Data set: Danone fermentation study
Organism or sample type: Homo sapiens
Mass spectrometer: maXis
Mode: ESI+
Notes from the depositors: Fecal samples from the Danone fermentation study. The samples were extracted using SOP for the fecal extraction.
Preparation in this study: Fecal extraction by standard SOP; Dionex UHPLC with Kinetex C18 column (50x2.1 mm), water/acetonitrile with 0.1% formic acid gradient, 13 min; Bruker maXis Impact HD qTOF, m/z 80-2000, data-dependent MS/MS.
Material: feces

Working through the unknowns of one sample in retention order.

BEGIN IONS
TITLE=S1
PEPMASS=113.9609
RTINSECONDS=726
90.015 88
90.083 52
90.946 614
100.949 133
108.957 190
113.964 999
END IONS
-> Likely inorganic or metal-containing ion. A better scan would help confirm this.

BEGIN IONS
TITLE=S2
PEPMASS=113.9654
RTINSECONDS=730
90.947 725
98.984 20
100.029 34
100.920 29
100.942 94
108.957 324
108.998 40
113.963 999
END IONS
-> Likely iron adduct ion: FeC2H4NO+.

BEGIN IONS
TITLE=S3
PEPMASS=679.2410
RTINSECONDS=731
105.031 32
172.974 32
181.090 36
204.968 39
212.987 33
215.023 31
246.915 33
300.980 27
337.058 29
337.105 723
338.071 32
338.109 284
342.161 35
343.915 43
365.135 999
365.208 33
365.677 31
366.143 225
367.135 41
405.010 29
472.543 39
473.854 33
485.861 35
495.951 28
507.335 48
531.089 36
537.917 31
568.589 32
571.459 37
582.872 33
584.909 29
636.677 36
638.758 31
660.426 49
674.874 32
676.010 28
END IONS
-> Ion C35H35N8O5S+, likely [M+H]+ of C35H34N8O5S; structure open. A better scan would help confirm this.
Possible structures for C35H34N8O5S [M+H]+ (probability): 0.28 [C-]#[N+]C(=Cc1cc2c(s1)-c1ccc(N(C)CCOC(=O)NCc3ccc(COc4nc(N)nc5nc[nH]c45)cc3)cc1C2(C)C)C(=O)OC | 0.15 COC(=O)C(C#N)=Cc1cc2c(s1)-c1ccc(N(C)CCOC(=O)NCc3ccc(COc4nc(N)nc5nc[nH]c45)cc3)cc1C2(C)C | 0.57 not listed
Peak formulas, by exact mass: m/z 367.135 C22H23O3S+

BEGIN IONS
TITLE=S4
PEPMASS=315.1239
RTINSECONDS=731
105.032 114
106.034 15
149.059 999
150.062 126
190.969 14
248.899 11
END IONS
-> Likely Diethylene glycol dibenzoate, O=C(OCCOCCOC(=O)c1ccccc1)c1ccccc1 or a close isomer (C18H18O5, [M+H]+).
Possible structures for C18H18O5 [M+H]+ (probability): 0.42 Diethylene glycol dibenzoate, O=C(OCCOCCOC(=O)c1ccccc1)c1ccccc1 | 0.58 not listed
Peak formulas, by exact mass: m/z 105.032 C7H5O+ | m/z 149.059 C9H9O2+

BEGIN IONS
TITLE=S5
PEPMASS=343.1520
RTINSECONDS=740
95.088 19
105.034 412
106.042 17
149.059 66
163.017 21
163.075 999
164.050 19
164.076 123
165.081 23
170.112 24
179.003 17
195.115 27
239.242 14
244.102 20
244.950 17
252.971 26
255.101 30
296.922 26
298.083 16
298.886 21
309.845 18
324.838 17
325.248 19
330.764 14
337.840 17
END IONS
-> Likely Di(propylene glycol) dibenzoate, CC(COCC(C)OC(=O)c1ccccc1)OC(=O)c1ccccc1 or a close isomer (C20H22O5, [M+H]+).
Possible structures for C20H22O5 [M+H]+ (probability): 0.30 Di(propylene glycol) dibenzoate, CC(COCC(C)OC(=O)c1ccccc1)OC(=O)c1ccccc1 | 0.11 2-(2-benzoyloxypropoxy)propyl benzoate, CC(COC(=O)c1ccccc1)OCC(C)OC(=O)c1ccccc1 | 0.10 3-(3-benzoyloxypropoxy)propyl benzoate, O=C(OCCCOCCCOC(=O)c1ccccc1)c1ccccc1 | 0.09 2-(1-benzoyloxypropan-2-yloxy)propyl benzoate, CC(COC(=O)c1ccccc1)OC(C)COC(=O)c1ccccc1 | 0.40 not listed
Peak formulas, by exact mass: m/z 105.034 C7H5O+ | m/z 149.059 C9H9O2+ | m/z 163.075 C10H11O2+

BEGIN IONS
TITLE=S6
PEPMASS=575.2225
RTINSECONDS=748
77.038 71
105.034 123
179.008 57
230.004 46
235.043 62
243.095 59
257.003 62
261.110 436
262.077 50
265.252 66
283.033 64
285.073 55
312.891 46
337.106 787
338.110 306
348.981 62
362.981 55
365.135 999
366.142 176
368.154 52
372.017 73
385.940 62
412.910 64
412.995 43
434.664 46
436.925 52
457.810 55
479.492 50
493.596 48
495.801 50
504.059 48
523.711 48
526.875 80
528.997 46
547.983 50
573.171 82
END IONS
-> Ion C31H36NaO9+, likely [M+Na]+ of C31H36O9; structure open.
Peak formulas, by exact mass: m/z 77.038 C6H5+ | m/z 105.034 C7H5O+ | m/z 235.043 C6H12NaO8+ | m/z 285.073 C14H14NaO5+ | m/z 337.106 C20H17O5+ | m/z 365.135 C20H22NaO5+ | m/z 366.142 C20H23NaO5+•

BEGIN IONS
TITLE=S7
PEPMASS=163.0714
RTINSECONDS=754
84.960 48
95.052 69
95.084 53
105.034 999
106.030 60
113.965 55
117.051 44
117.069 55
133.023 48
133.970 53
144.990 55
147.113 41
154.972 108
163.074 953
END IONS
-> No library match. No formula scored well. Fragments with one fitting formula: 95.084 C7H11+.

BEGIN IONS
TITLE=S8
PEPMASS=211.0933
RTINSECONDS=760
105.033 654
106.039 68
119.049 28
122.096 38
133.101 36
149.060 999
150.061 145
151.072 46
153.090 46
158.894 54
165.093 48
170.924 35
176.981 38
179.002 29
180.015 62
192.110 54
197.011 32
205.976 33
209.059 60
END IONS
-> Best ion formula, uncertain: C9H16NaO4+. A better scan would help confirm this.

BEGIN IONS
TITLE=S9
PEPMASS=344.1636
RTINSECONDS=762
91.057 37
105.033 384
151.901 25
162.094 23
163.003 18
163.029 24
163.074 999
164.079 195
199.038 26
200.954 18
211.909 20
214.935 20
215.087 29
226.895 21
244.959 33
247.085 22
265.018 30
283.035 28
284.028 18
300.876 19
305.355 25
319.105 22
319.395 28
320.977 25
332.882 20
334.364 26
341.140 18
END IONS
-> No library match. Ranked ion formulas (unconfirmed): C15H26N3O4S+ (score 0.18, explains 57%).

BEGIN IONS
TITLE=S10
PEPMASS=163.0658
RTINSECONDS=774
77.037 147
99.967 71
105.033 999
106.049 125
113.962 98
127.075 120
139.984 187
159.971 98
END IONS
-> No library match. No formula scored well.

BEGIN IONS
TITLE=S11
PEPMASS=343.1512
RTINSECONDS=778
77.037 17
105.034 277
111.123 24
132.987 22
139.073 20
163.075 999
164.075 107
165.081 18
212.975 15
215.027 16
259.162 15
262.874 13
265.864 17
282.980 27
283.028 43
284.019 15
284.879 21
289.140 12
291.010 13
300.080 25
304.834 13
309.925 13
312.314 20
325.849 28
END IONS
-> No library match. Ranked ion formulas (unconfirmed): C13H28O8P+ (score 0.24, explains 46%).

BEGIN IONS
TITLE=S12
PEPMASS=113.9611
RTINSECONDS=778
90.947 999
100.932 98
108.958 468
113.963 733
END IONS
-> Likely inorganic or metal-containing ion.
